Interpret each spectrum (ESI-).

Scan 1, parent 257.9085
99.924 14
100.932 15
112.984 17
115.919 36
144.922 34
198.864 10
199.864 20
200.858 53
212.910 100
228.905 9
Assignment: Likely inorganic or metal-containing ion. Elutes at 2412 s. CE 21.5.

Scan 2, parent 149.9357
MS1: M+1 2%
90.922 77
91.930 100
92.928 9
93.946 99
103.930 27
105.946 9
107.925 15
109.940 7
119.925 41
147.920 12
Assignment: Likely inorganic or metal-containing ion. Elutes at 2412 s. CE 21.5.

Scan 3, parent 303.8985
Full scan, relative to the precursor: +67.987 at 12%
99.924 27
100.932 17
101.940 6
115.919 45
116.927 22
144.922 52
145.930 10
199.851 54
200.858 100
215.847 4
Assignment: Likely inorganic or metal-containing ion. Elutes at 2414 s. CE 21.5.

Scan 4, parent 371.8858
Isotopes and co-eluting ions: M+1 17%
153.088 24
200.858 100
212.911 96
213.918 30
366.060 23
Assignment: Likely inorganic or metal-containing ion. A better scan would help confirm this. Elutes at 2414 s. CE 21.5.

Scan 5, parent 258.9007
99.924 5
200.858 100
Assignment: Likely inorganic or metal-containing ion. A better scan would help confirm this. Elutes at 2414 s. CE 21.5.

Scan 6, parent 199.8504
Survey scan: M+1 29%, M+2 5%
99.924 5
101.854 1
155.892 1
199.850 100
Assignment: Likely inorganic or metal-containing ion. A better scan would help confirm this. Elutes at 2415 s. CE 21.5.

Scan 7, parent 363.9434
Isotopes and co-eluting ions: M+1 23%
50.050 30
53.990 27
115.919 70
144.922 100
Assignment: Likely inorganic or metal-containing ion. A better scan would help confirm this. Elutes at 2413 s. CE 21.5.

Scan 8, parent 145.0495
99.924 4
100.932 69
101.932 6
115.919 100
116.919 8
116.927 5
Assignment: Likely inorganic or metal-containing ion. The spectrum may be mixed. Elutes at 2412 s. CE 21.5.

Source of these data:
Sample origin: Solanum lycopersicum
Mass spectrometer: Thermo Q Exactive Plus Orbitrap
Study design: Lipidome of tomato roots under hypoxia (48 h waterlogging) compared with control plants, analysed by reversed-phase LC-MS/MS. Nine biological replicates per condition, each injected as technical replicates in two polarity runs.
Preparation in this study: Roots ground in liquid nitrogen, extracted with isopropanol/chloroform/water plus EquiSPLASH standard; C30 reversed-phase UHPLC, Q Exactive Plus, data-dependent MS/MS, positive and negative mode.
Sample metadata: material: roots; treatment: hypoxia (48 h waterlogging); method: C30 reversed phase, negative mode; extract: isopropanol/chloroform/methanol lipid extraction; strain: Moneymaker
Data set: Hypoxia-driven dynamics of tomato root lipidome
